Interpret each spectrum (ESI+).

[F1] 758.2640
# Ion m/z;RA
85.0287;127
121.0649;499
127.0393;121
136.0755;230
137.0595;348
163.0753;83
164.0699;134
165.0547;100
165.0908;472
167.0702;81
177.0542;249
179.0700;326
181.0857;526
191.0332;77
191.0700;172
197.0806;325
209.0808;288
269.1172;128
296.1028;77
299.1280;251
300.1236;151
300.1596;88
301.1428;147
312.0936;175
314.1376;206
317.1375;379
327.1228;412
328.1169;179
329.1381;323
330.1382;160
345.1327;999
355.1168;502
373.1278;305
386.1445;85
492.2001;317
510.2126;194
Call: Ion C37H44NO16+, likely [M+H]+ of C37H43NO16; structure open. Confidence 0.75. Retention 294 s.
Annotated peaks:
- 510.2126: C28H32NO8+
- 492.2001: C28H30NO7+
- 386.1445: C17H24NO9+
- 373.1278: C20H21O7+
- 355.1168: C20H19O6+
- 345.1327: C19H21O6+
- 329.1381: C19H21O5+
- 328.1169: C18H18NO5+
- 327.1228: C19H19O5+
- 317.1375: C18H21O5+
- 314.1376: C18H20NO4+
- 301.1428: C18H21O4+
- 300.1596: C18H22NO3+
- 300.1236: C17H18NO4+
- 299.1280: C18H19O4+
- 269.1172: C17H17O3+
- 209.0808: C11H13O4+
- 197.0806: C10H13O4+
- 191.0700: C11H11O3+
- 191.0332: C10H7O4+
- 181.0857: C10H13O3+
- 179.0700: C10H11O3+
- 177.0542: C10H9O3+
- 167.0702: C9H11O3+
- 165.0908: C10H13O2+
- 165.0547: C9H9O3+
- 164.0699: C9H10NO2+
- 163.0753: C10H11O2+
- 137.0595: C8H9O2+
- 136.0755: C8H10NO+
- 127.0393: C6H7O3+
- 121.0649: C8H9O+
- 85.0287: C4H5O2+

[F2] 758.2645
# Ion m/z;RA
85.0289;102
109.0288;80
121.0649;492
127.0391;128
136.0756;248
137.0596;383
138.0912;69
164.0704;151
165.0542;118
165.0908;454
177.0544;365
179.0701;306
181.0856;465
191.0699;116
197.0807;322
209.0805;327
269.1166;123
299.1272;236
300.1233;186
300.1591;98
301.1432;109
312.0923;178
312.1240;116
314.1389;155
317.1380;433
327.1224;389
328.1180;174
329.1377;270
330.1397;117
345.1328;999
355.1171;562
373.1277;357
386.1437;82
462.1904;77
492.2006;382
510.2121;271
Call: Ion C37H44NO16+, likely [M+H]+ of C37H43NO16; structure open. Confidence 0.75. Retention 293 s.
Annotated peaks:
- 510.2121: C28H32NO8+
- 492.2006: C28H30NO7+
- 462.1904: C27H28NO6+
- 386.1437: C17H24NO9+
- 373.1277: C20H21O7+
- 355.1171: C20H19O6+
- 345.1328: C19H21O6+
- 329.1377: C19H21O5+
- 328.1180: C18H18NO5+
- 327.1224: C19H19O5+
- 317.1380: C18H21O5+
- 314.1389: C18H20NO4+
- 312.1240: C18H18NO4+
- 312.0923: C10H18NO10+
- 301.1432: C18H21O4+
- 300.1591: C18H22NO3+
- 300.1233: C17H18NO4+
- 299.1272: C18H19O4+
- 269.1166: C17H17O3+
- 209.0805: C11H13O4+
- 197.0807: C10H13O4+
- 191.0699: C11H11O3+
- 181.0856: C10H13O3+
- 179.0701: C10H11O3+
- 177.0544: C10H9O3+
- 165.0908: C10H13O2+
- 165.0542: C9H9O3+
- 164.0704: C9H10NO2+
- 138.0912: C8H12NO+
- 137.0596: C8H9O2+
- 136.0756: C8H10NO+
- 127.0391: C6H7O3+
- 121.0649: C8H9O+
- 109.0288: C6H5O2+
- 85.0289: C4H5O2+

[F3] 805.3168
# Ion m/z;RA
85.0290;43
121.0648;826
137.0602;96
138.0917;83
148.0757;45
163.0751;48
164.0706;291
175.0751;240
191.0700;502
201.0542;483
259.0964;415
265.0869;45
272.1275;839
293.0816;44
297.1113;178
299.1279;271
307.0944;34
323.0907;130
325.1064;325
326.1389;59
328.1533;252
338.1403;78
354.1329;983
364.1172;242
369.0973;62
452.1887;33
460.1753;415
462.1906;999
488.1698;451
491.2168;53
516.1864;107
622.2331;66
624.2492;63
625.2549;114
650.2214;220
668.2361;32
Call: Ion formula probably C42H49N2O14+. Another ion of the same compound would help confirm this. Confidence 0.76. Retention 300 s.
Annotated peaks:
- 650.2214: C34H36NO12+
- 625.2549: C36H37N2O8+
- 516.1864: C26H30NO10+
- 491.2168: C28H31N2O6+
- 488.1698: C28H26NO7+
- 462.1906: C27H28NO6+
- 460.1753: C27H26NO6+
- 369.0973: C20H17O7+
- 364.1172: C21H18NO5+
- 354.1329: C20H20NO5+
- 328.1533: C19H22NO4+
- 326.1389: C19H20NO4+
- 325.1064: C19H17O5+
- 323.0907: C19H15O5+
- 299.1279: C18H19O4+
- 297.1113: C18H17O4+
- 293.0816: C18H13O4+
- 272.1275: C16H18NO3+
- 259.0964: C15H15O4+
- 201.0542: C12H9O3+
- 191.0700: C11H11O3+
- 175.0751: C11H11O2+
- 164.0706: C9H10NO2+
- 163.0751: C10H11O2+
- 148.0757: C9H10NO+
- 138.0917: C8H12NO+
- 137.0602: C8H9O2+
- 121.0648: C8H9O+
- 85.0290: C4H5O2+

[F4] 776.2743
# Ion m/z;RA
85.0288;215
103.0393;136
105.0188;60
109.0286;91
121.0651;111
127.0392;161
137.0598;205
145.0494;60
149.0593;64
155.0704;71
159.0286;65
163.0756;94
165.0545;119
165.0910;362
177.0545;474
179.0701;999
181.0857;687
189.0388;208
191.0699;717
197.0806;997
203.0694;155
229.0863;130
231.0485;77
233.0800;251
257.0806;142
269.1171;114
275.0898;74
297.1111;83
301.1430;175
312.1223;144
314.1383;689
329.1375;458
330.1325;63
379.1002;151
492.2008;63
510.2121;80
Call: Ion C37H46NO17+, likely [M+H]+ of C37H45NO17; structure open. Confidence 0.78. Retention 296 s.
Annotated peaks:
- 510.2121: C28H32NO8+
- 492.2008: C28H30NO7+
- 330.1325: C18H20NO5+
- 329.1375: C19H21O5+
- 314.1383: C18H20NO4+
- 312.1223: C18H18NO4+
- 301.1430: C18H21O4+
- 297.1111: C18H17O4+
- 269.1171: C17H17O3+
- 257.0806: C15H13O4+
- 233.0800: C13H13O4+
- 229.0863: C14H13O3+
- 203.0694: C12H11O3+
- 197.0806: C10H13O4+
- 191.0699: C11H11O3+
- 189.0388: C7H9O6+
- 181.0857: C10H13O3+
- 179.0701: C10H11O3+
- 177.0545: C10H9O3+
- 165.0910: C10H13O2+
- 165.0545: C9H9O3+
- 163.0756: C10H11O2+
- 159.0286: C6H7O5+
- 155.0704: C8H11O3+
- 149.0593: C9H9O2+
- 145.0494: C6H9O4+
- 137.0598: C8H9O2+
- 127.0392: C6H7O3+
- 121.0651: C8H9O+
- 109.0286: C6H5O2+
- 105.0188: C3H5O4+
- 103.0393: C4H7O3+
- 85.0288: C4H5O2+

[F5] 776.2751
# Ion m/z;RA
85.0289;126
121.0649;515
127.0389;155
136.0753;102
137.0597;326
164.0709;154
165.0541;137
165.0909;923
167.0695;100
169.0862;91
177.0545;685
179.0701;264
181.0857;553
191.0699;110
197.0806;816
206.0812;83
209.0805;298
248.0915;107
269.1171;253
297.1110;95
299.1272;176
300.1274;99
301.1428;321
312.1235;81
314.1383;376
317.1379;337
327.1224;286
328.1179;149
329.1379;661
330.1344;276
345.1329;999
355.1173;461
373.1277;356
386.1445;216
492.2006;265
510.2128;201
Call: Ion C37H46NO17+, likely [M+H]+ of C37H45NO17; structure open. This scan alone may not settle the call. Confidence 0.72. Retention 292 s.
Annotated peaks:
- 510.2128: C28H32NO8+
- 492.2006: C28H30NO7+
- 386.1445: C17H24NO9+
- 373.1277: C20H21O7+
- 355.1173: C20H19O6+
- 345.1329: C19H21O6+
- 330.1344: C18H20NO5+
- 329.1379: C19H21O5+
- 328.1179: C18H18NO5+
- 327.1224: C19H19O5+
- 317.1379: C18H21O5+
- 314.1383: C18H20NO4+
- 312.1235: C18H18NO4+
- 301.1428: C18H21O4+
- 299.1272: C18H19O4+
- 269.1171: C17H17O3+
- 248.0915: C13H14NO4+
- 209.0805: C11H13O4+
- 206.0812: C11H12NO3+
- 197.0806: C10H13O4+
- 191.0699: C11H11O3+
- 181.0857: C10H13O3+
- 179.0701: C10H11O3+
- 177.0545: C10H9O3+
- 169.0862: C9H13O3+
- 167.0695: C9H11O3+
- 165.0909: C10H13O2+
- 165.0541: C9H9O3+
- 164.0709: C9H10NO2+
- 137.0597: C8H9O2+
- 136.0753: C8H10NO+
- 127.0389: C6H7O3+
- 121.0649: C8H9O+
- 85.0289: C4H5O2+

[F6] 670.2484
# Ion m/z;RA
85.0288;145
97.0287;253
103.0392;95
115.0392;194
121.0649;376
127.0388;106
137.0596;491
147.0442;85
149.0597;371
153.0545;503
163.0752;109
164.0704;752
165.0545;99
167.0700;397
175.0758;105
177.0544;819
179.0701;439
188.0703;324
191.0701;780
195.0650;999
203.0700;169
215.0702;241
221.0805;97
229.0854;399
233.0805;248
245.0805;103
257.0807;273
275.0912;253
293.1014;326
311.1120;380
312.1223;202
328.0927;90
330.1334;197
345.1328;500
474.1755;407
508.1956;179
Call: Ion formula probably C34H40NO13+. Another ion of the same compound would help confirm this. Confidence 0.65. Retention 297 s.
Annotated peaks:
- 508.1956: C28H30NO8+
- 474.1755: C24H28NO9+
- 345.1328: C19H21O6+
- 330.1334: C18H20NO5+
- 312.1223: C18H18NO4+
- 311.1120: C15H19O7+
- 293.1014: C15H17O6+
- 275.0912: C15H15O5+
- 257.0807: C15H13O4+
- 245.0805: C14H13O4+
- 233.0805: C13H13O4+
- 229.0854: C14H13O3+
- 221.0805: C12H13O4+
- 215.0702: C13H11O3+
- 203.0700: C12H11O3+
- 195.0650: C10H11O4+
- 191.0701: C11H11O3+
- 188.0703: C11H10NO2+
- 179.0701: C10H11O3+
- 177.0544: C10H9O3+
- 175.0758: C11H11O2+
- 167.0700: C9H11O3+
- 165.0545: C9H9O3+
- 164.0704: C9H10NO2+
- 163.0752: C10H11O2+
- 153.0545: C8H9O3+
- 149.0597: C9H9O2+
- 147.0442: C9H7O2+
- 137.0596: C8H9O2+
- 127.0388: C6H7O3+
- 121.0649: C8H9O+
- 115.0392: C5H7O3+
- 103.0392: C4H7O3+
- 97.0287: C5H5O2+
- 85.0288: C4H5O2+

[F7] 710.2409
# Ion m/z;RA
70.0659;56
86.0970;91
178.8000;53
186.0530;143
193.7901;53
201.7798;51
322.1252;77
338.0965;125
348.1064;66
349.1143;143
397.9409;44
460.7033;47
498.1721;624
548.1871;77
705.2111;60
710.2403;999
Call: Ion formula probably C34H41NNaO14+. Another ion of the same compound would help confirm this. Confidence 0.73. Retention 298 s.
Annotated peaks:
- 710.2403: C34H41NNaO14+ (precursor)
- 498.1721: C24H29NNaO9+
- 349.1143: C15H20NNaO7+•
- 348.1064: C15H19NNaO7+
- 322.1252: C14H21NNaO6+
- 186.0530: C9H9NNaO2+
- 86.0970: C5H12N+
- 70.0659: C4H8N+

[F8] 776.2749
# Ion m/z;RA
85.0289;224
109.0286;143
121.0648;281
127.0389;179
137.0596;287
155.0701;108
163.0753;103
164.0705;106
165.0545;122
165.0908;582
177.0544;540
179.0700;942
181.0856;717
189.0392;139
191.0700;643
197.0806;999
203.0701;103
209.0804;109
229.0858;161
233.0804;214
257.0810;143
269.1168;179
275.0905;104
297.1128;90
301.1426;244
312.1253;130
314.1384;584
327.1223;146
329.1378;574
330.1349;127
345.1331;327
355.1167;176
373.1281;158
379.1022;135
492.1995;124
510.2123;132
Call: Ion C37H46NO17+, likely [M+H]+ of C37H45NO17; structure open. Confidence 0.77. Retention 294 s.
Annotated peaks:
- 510.2123: C28H32NO8+
- 492.1995: C25H32O10+•
- 379.1022: C18H19O9+
- 373.1281: C20H21O7+
- 355.1167: C20H19O6+
- 345.1331: C19H21O6+
- 329.1378: C19H21O5+
- 327.1223: C19H19O5+
- 314.1384: C18H20NO4+
- 301.1426: C18H21O4+
- 297.1128: C18H17O4+
- 275.0905: C15H15O5+
- 269.1168: C17H17O3+
- 257.0810: C15H13O4+
- 233.0804: C13H13O4+
- 229.0858: C14H13O3+
- 209.0804: C11H13O4+
- 203.0701: C12H11O3+
- 197.0806: C10H13O4+
- 191.0700: C11H11O3+
- 189.0392: C7H9O6+
- 181.0856: C10H13O3+
- 179.0700: C10H11O3+
- 177.0544: C10H9O3+
- 165.0908: C10H13O2+
- 165.0545: C9H9O3+
- 164.0705: C9H10NO2+
- 163.0753: C10H11O2+
- 155.0701: C8H11O3+
- 137.0596: C8H9O2+
- 127.0389: C6H7O3+
- 121.0648: C8H9O+
- 109.0286: C6H5O2+
- 85.0289: C4H5O2+

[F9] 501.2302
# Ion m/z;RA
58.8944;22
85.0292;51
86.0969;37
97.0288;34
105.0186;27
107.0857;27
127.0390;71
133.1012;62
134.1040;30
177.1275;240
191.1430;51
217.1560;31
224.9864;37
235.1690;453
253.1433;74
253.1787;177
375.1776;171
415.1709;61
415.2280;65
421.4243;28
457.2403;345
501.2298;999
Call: Ion formula probably C22H38NaO11+. This scan alone may not settle the call. Confidence 0.89. Retention 301 s.
Annotated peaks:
- 501.2298: C22H38NaO11+ (precursor)
- 457.2403: C21H38NaO9+ loss of CO2
- 253.1433: C14H21O4+
- 235.1690: C15H23O2+
- 217.1560: C13H22NaO+
- 191.1430: C13H19O+
- 177.1275: C12H17O+
- 133.1012: C10H13+
- 127.0390: C6H7O3+
- 107.0857: C8H11+
- 105.0186: C3H5O4+
- 97.0288: C5H5O2+
- 85.0292: C4H5O2+

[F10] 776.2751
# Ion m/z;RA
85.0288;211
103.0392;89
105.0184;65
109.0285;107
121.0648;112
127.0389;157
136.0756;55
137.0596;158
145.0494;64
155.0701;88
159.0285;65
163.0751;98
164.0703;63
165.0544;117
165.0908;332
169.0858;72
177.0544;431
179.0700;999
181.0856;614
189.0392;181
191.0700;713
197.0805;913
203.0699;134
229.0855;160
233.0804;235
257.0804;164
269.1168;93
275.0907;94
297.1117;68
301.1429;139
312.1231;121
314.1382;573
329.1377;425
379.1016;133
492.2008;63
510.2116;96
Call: Ion C37H46NO17+, likely [M+H]+ of C37H45NO17; structure open. Confidence 0.78. Retention 295 s.
Annotated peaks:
- 510.2116: C28H32NO8+
- 492.2008: C28H30NO7+
- 379.1016: C18H19O9+
- 329.1377: C19H21O5+
- 314.1382: C18H20NO4+
- 312.1231: C18H18NO4+
- 301.1429: C18H21O4+
- 297.1117: C18H17O4+
- 275.0907: C15H15O5+
- 269.1168: C17H17O3+
- 257.0804: C15H13O4+
- 233.0804: C13H13O4+
- 229.0855: C14H13O3+
- 203.0699: C12H11O3+
- 197.0805: C10H13O4+
- 191.0700: C11H11O3+
- 189.0392: C7H9O6+
- 181.0856: C10H13O3+
- 179.0700: C10H11O3+
- 177.0544: C10H9O3+
- 169.0858: C9H13O3+
- 165.0908: C10H13O2+
- 165.0544: C9H9O3+
- 164.0703: C9H10NO2+
- 163.0751: C10H11O2+
- 159.0285: C6H7O5+
- 155.0701: C8H11O3+
- 145.0494: C6H9O4+
- 137.0596: C8H9O2+
- 136.0756: C8H10NO+
- 127.0389: C6H7O3+
- 121.0648: C8H9O+
- 109.0285: C6H5O2+
- 105.0184: C3H5O4+
- 103.0392: C4H7O3+
- 85.0288: C4H5O2+

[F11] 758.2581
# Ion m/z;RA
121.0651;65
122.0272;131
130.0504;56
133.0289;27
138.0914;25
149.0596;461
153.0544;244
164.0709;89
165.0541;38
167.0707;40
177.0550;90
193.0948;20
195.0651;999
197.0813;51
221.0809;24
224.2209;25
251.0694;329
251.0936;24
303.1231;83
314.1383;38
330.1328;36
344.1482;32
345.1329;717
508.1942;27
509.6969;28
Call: Ion formula probably C36H44N3O13S+. Confidence 0.52. Retention 300 s.
Annotated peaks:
- 303.1231: C17H19O5+
- 197.0813: C10H13O4+
- 195.0651: C10H11O4+
- 177.0550: C10H9O3+
- 164.0709: C9H10NO2+
- 153.0544: C8H9O3+
- 149.0596: C9H9O2+
- 130.0504: C5H8NO3+
- 122.0272: C3H8NO2S+
- 121.0651: C8H9O+

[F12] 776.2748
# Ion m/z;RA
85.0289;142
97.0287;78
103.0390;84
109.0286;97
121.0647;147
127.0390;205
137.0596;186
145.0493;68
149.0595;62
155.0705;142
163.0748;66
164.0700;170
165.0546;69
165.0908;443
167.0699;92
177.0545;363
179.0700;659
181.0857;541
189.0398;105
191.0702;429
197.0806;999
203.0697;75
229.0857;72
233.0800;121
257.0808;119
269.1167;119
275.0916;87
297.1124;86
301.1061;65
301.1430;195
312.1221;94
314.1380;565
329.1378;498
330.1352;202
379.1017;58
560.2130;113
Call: Ion C37H46NO17+, likely [M+H]+ of C37H45NO17; structure open. Confidence 0.77. Retention 299 s.
Annotated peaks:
- 560.2130: C28H34NO11+
- 379.1017: C18H19O9+
- 329.1378: C19H21O5+
- 314.1380: C18H20NO4+
- 312.1221: C18H18NO4+
- 301.1430: C18H21O4+
- 301.1061: C17H17O5+
- 297.1124: C18H17O4+
- 275.0916: C15H15O5+
- 269.1167: C17H17O3+
- 257.0808: C15H13O4+
- 233.0800: C13H13O4+
- 229.0857: C14H13O3+
- 203.0697: C12H11O3+
- 197.0806: C10H13O4+
- 191.0702: C11H11O3+
- 189.0398: C7H9O6+
- 181.0857: C10H13O3+
- 179.0700: C10H11O3+
- 177.0545: C10H9O3+
- 167.0699: C9H11O3+
- 165.0908: C10H13O2+
- 165.0546: C9H9O3+
- 164.0700: C9H10NO2+
- 163.0748: C10H11O2+
- 155.0705: C8H11O3+
- 149.0595: C9H9O2+
- 145.0493: C6H9O4+
- 137.0596: C8H9O2+
- 127.0390: C6H7O3+
- 121.0647: C8H9O+
- 109.0286: C6H5O2+
- 103.0390: C4H7O3+
- 97.0287: C5H5O2+
- 85.0289: C4H5O2+

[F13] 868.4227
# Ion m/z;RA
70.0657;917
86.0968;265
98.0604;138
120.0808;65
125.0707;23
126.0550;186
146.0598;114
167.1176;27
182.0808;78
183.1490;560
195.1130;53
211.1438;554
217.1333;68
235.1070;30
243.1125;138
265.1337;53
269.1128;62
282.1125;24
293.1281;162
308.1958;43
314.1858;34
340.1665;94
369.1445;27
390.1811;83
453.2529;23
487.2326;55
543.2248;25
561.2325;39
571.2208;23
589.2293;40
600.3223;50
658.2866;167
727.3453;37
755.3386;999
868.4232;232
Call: By mass alone: 126.0550 C6H8NO2+, 120.0808 C8H10N+, 98.0604 C5H8NO+, 86.0968 C5H12N+. Retention 295 s.

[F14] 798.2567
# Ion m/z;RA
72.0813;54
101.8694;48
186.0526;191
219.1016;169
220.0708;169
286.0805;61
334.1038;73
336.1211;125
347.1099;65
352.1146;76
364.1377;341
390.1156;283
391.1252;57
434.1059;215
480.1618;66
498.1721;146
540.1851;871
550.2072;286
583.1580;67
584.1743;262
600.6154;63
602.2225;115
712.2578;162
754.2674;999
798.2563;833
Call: Ion C37H45NNaO17+, likely [M+Na]+ of C37H45NO17; structure open. Confidence 0.83. Retention 293 s.
Annotated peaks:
- 798.2563: C37H45NNaO17+ (precursor)
- 754.2674: C36H45NNaO15+ loss of CO2
- 712.2578: C34H43NNaO14+ loss of C3H2O3
- 550.2072: C30H32NO9+
- 498.1721: C24H29NNaO9+
- 480.1618: C24H27NNaO8+
- 434.1059: C18H21NNaO10+
- 390.1156: C17H21NNaO8+
- 364.1377: C16H23NNaO7+
- 352.1146: C18H19NNaO5+
- 347.1099: C16H20NaO7+
- 336.1211: C18H19NNaO4+
- 220.0708: C10H13NaO4+•
- 219.1016: C13H15O3+
- 186.0526: C9H9NNaO2+
- 72.0813: C4H10N+

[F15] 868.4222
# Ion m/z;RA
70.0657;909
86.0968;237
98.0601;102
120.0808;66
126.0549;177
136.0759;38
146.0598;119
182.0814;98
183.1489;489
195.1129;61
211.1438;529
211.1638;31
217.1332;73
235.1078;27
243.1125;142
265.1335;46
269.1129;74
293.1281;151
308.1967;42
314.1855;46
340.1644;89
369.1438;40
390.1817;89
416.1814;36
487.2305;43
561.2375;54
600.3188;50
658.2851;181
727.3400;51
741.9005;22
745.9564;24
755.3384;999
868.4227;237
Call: By mass alone: 126.0549 C6H8NO2+, 120.0808 C8H10N+, 98.0601 C5H8NO+, 86.0968 C5H12N+. Retention 296 s.

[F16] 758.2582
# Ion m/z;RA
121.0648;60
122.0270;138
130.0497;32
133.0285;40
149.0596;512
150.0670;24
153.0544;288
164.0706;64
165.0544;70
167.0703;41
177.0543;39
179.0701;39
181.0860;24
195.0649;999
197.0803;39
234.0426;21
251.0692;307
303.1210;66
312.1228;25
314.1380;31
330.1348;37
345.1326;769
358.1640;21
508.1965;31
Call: Ion formula probably C36H44N3O13S+. Confidence 0.52. Retention 299 s.
Annotated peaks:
- 303.1210: C21H19S+
- 251.0692: C8H15N2O5S+
- 195.0649: C10H11O4+
- 167.0703: C9H11O3+
- 165.0544: C9H9O3+
- 164.0706: C9H10NO2+
- 153.0544: C8H9O3+
- 149.0596: C9H9O2+
- 122.0270: C3H8NO2S+
- 121.0648: C8H9O+

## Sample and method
Study organism: Viridiplantae
Mass spectrometer: Orbitrap Fusion
Run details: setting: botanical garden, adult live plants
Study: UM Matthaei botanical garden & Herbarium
Keywords: Plant peptides
